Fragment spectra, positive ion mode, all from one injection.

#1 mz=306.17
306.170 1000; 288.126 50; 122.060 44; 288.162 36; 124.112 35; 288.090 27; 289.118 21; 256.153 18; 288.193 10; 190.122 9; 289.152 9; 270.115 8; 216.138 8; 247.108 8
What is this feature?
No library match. No confident formula. By mass alone: 124.112 C8H14N+, 122.060 C7H8NO+. tR 161 s.

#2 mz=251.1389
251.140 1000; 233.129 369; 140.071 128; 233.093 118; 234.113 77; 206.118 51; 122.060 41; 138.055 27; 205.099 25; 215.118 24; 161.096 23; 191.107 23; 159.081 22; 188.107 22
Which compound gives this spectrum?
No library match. No confident formula. By mass alone: 140.071 C7H10NO2+, 138.055 C7H8NO2+, 122.060 C7H8NO+. tR 162 s.

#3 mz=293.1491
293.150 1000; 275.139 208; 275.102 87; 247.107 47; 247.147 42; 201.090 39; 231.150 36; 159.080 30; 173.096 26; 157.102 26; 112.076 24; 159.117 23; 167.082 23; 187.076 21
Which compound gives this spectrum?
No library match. No confident formula. By mass alone: 167.082 C8H11N2O2+, 159.117 C12H15+, 159.080 C11H11O+, 112.076 C6H10NO+. tR 162 s.

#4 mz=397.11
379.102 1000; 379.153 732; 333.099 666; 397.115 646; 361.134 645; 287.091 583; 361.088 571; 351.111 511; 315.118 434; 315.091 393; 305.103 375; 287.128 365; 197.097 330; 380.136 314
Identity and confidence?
Likely calcium adduct ion: CaC16H25N2O5S+. tR 162 s.

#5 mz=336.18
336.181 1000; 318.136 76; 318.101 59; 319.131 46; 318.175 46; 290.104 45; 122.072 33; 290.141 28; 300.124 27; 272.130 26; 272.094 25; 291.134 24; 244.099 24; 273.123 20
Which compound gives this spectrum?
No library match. No confident formula. By mass alone: 122.072 C6H8N3+. tR 163 s.

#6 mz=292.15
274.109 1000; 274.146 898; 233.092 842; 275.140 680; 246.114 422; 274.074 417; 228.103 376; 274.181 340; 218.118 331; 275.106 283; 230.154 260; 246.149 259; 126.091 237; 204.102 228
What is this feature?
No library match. No confident formula. tR 163 s.

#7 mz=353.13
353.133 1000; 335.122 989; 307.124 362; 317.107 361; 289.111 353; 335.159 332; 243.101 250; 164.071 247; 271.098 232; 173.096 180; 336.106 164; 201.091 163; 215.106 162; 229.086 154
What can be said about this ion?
Likely calcium adduct ion: CaC16H26N2O2Cl+. tR 164 s.

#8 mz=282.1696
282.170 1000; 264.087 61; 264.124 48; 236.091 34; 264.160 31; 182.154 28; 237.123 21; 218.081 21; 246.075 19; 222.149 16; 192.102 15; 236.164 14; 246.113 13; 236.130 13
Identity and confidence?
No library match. No confident formula. tR 164 s.

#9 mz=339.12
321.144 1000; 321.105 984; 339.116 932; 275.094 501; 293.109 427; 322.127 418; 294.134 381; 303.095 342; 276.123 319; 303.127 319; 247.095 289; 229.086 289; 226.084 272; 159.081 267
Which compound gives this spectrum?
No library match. No confident formula. tR 165 s.

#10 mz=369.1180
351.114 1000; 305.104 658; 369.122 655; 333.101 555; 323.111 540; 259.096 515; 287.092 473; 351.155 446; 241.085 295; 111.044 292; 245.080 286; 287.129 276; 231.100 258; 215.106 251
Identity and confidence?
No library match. No confident formula. By mass alone: 111.044 C6H7O2+. tR 166 s.

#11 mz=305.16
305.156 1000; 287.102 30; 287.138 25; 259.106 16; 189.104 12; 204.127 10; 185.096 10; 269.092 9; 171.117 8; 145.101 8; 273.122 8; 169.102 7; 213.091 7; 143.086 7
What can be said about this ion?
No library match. No confident formula. tR 166 s.

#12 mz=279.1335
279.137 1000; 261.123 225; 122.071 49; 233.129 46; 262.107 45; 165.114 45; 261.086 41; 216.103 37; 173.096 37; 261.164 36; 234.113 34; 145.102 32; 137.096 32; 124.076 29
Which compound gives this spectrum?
Likely calcium adduct ion: CaC8H23N4O4+. tR 166 s.

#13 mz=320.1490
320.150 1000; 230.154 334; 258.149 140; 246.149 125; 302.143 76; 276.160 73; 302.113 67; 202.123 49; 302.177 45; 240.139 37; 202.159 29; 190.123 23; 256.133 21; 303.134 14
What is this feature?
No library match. No confident formula. tR 166 s.

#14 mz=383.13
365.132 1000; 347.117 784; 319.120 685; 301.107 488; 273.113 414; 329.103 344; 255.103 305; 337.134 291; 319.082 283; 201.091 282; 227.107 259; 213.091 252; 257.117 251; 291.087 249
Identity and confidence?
Likely calcium adduct ion: CaC18H28O4Cl+. tR 167 s.

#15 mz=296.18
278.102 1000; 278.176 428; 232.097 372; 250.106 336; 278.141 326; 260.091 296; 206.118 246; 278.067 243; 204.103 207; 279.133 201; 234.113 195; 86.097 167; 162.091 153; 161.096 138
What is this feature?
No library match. No confident formula. By mass alone: 162.091 C10H12NO+, 161.096 C11H13O+, 86.097 C5H12N+. Often a marker: 86.097 (leucine or isoleucine immonium); isomers are possible. tR 167 s.

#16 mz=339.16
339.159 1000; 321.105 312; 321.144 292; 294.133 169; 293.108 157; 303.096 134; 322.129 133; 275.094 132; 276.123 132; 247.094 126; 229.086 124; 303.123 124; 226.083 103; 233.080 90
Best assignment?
Likely calcium adduct ion: CaC18H28O2Na+. tR 167 s.

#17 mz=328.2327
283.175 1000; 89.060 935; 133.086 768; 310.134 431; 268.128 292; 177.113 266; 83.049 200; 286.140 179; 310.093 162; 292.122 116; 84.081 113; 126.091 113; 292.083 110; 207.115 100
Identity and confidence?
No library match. No confident formula. By mass alone: 126.091 C7H12NO+, 89.060 C4H9O2+, 84.081 C5H10N+, 83.049 C5H7O+. Often a marker: 89.060 (polyethylene glycol unit); isomers are possible. tR 168 s.

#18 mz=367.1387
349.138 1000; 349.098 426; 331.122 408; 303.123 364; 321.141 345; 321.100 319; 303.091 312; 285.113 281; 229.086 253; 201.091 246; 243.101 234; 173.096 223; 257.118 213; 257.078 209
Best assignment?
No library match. No confident formula. tR 169 s.

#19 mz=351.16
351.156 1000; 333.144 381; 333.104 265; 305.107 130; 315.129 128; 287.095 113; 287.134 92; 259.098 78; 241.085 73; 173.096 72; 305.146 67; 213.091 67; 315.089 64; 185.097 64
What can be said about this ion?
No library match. No confident formula. tR 169 s.

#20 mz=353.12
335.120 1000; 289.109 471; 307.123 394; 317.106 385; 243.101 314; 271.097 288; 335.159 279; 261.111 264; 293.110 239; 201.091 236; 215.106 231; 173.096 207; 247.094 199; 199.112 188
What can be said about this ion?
Likely calcium adduct ion: CaC15H25N2O3S+. tR 170 s.

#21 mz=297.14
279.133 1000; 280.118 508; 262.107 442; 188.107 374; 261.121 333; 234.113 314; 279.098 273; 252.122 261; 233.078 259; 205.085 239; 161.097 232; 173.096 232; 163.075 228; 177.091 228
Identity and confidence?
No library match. No confident formula. tR 170 s.

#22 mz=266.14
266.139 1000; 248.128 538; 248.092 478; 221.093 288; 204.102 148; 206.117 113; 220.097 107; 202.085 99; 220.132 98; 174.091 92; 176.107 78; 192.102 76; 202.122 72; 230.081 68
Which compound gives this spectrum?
Likely calcium adduct ion: CaC11H25NO2Na+. tR 170 s.

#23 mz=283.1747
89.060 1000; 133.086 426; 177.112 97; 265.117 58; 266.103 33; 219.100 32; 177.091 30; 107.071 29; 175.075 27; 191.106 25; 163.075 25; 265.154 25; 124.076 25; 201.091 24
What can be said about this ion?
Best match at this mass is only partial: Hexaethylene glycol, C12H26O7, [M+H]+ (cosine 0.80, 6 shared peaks). No confident formula. By mass alone: 133.086 C6H13O3+, 89.060 C4H9O2+. Often a marker: 133.086 (polyethylene glycol unit), 89.060 (polyethylene glycol unit); isomers are possible. tR 170 s.

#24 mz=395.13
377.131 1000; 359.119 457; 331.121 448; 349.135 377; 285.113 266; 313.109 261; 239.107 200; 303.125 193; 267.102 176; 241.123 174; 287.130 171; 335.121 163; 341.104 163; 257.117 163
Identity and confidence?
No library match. No confident formula. tR 171 s.

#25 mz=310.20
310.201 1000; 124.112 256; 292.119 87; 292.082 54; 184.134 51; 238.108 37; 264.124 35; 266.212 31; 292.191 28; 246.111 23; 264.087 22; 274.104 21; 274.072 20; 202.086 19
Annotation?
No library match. No confident formula. By mass alone: 124.112 C8H14N+. tR 171 s.

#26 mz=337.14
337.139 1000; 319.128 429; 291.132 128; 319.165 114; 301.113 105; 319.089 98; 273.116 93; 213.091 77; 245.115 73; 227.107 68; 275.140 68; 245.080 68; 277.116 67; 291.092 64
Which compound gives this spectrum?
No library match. No confident formula. tR 171 s.

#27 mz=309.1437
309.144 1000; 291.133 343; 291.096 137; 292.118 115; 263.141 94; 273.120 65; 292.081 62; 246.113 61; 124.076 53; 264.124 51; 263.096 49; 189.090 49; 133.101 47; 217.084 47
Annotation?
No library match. No confident formula. By mass alone: 133.101 C10H13+, 124.076 C7H10NO+. tR 172 s.

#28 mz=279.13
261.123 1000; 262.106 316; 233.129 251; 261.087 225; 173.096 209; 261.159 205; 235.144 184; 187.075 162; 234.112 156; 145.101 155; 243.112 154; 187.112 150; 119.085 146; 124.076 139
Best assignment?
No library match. No confident formula. By mass alone: 124.076 C7H10NO+, 119.085 C9H11+. tR 172 s.

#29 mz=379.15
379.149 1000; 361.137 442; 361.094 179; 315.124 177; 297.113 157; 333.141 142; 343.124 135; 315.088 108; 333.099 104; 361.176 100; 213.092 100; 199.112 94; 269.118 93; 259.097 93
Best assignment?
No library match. No confident formula. tR 173 s.

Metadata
Source given for the study: environmental samples
Instrument: Q Exactive
Method: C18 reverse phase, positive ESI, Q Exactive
Material: seawater dissolved organic matter
Extract: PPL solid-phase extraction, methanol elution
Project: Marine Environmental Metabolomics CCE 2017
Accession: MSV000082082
